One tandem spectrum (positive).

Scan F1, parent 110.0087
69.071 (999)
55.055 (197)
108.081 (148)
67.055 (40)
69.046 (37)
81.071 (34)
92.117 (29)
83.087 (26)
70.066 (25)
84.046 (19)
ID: No confident match or formula. Retention 3.3 min.

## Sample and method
Organism listed for the study: Law enforcement seizures, Powder
Preparation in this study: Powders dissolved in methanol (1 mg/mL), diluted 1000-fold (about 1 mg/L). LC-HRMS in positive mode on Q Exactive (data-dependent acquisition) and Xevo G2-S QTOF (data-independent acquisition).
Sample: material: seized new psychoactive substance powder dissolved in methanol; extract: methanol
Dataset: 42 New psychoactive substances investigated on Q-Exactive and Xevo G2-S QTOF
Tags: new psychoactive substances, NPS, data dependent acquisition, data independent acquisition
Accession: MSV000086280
